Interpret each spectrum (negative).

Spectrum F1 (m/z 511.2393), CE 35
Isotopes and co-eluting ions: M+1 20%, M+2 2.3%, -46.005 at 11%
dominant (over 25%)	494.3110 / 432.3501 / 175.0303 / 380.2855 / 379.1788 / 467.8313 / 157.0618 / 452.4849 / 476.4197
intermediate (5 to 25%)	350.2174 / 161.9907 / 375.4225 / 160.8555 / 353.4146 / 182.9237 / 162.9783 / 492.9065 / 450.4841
Ion formula probably C22H39O13-. This scan alone may not settle the call. Some main peaks are unassigned, so the spectrum may be mixed. RT = 42.5 min

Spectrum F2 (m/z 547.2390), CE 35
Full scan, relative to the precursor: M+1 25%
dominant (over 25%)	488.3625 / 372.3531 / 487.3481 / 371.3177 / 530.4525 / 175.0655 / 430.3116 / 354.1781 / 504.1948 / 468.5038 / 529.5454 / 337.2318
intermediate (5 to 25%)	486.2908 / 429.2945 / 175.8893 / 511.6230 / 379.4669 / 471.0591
Ion formula probably C25H39O13-. This scan alone may not settle the call. Some main peaks are unassigned, so the spectrum may be mixed. RT = 42.5 min

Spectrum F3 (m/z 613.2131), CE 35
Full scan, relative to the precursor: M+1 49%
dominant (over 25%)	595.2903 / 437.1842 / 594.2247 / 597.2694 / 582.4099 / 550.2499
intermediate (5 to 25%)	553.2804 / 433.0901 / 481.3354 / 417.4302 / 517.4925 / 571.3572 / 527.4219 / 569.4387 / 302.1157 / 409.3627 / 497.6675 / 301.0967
Ion formula probably C28H37O15-. Some main peaks are unassigned, so the spectrum may be mixed. RT = 42.5 min

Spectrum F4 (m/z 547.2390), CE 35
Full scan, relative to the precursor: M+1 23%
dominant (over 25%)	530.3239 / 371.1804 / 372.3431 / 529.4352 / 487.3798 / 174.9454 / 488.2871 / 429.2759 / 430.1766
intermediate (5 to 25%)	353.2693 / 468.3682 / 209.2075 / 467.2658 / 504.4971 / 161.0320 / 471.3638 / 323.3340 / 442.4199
Ion formula probably C25H39O13-. This scan alone may not settle the call. Some main peaks are unassigned, so the spectrum may be mixed. RT = 42.5 min

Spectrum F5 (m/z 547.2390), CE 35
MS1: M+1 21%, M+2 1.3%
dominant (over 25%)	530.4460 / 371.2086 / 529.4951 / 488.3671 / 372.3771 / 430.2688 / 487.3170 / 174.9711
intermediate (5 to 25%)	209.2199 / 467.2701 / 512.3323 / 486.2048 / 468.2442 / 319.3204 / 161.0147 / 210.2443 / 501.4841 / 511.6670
Ion formula probably C25H39O13-. This scan alone may not settle the call. Some main peaks are unassigned, so the spectrum may be mixed. RT = 42.5 min

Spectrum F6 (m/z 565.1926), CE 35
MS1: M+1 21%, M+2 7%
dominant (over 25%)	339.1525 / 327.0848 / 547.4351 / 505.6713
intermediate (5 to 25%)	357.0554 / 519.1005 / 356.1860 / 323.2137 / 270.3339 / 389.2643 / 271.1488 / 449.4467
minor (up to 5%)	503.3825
Ion formula probably C27H33O13-. This scan alone may not settle the call. RT = 42.7 min

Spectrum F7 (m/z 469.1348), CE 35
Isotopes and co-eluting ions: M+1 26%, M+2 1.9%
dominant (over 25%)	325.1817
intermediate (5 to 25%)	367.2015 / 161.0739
Ion formula probably C21H25O12-. This scan alone may not settle the call. Some main peaks are unassigned, so the spectrum may be mixed. RT = 42.7 min

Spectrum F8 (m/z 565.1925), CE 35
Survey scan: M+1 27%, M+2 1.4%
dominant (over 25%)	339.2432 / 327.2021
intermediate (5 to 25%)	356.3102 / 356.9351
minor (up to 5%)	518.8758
Ion formula probably C27H33O13-. Some main peaks are unassigned, so the spectrum may be mixed. RT = 42.7 min

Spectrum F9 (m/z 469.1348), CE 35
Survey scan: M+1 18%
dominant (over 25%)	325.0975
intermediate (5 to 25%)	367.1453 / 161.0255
Ion formula probably C21H25O12-. This scan alone may not settle the call. Some main peaks are unassigned, so the spectrum may be mixed. RT = 42.8 min

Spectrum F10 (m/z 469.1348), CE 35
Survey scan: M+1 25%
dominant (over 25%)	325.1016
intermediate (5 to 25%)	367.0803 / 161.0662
Ion formula probably C21H25O12-. This scan alone may not settle the call. Some main peaks are unassigned, so the spectrum may be mixed. RT = 42.8 min

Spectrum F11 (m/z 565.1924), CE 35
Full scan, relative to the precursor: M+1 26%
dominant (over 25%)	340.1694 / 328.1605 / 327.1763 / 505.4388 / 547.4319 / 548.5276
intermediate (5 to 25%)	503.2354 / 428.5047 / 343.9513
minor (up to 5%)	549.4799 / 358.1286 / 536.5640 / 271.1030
The ion is C27H33O13-. This scan alone may not settle the call. RT = 42.8 min

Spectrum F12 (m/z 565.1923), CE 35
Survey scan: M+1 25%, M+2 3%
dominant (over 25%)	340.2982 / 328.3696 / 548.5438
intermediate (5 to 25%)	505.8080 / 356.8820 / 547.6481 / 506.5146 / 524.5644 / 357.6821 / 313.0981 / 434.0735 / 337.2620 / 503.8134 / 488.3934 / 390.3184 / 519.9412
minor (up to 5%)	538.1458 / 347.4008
The ion is C27H33O13-. This scan alone may not settle the call. Some main peaks are unassigned, so the spectrum may be mixed. RT = 42.8 min

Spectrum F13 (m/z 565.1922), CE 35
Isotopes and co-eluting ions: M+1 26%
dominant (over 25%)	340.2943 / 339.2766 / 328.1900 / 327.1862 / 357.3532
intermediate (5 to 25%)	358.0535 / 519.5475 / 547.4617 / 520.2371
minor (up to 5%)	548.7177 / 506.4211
The ion is C27H33O13-. This scan alone may not settle the call. Some main peaks are unassigned, so the spectrum may be mixed. RT = 42.9 min

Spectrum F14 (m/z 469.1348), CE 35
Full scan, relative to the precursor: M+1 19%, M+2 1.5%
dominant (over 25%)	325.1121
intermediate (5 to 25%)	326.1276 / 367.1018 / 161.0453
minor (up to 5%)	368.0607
Ion formula probably C21H25O12-. This scan alone may not settle the call. RT = 42.9 min

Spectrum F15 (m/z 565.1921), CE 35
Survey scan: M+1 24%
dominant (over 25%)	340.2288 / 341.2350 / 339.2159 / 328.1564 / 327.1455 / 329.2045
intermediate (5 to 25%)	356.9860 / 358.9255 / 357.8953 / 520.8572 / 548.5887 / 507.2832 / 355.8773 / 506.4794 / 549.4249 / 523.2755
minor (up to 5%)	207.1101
Ion formula probably C27H33O13-. This scan alone may not settle the call. Some main peaks are unassigned, so the spectrum may be mixed. RT = 42.9 min

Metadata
Listed for the study as a whole: Petroselinum crispum, blank sample
Mass spectrometer: LTQ-FT (Thermo Fisher Scientific)
This injection: treatment: cultivation shelf grown; organism: Petroselinum crispum; cultivar: Paramount; tissue: shoot
Data set: LC-MS analysis of parsley
Repository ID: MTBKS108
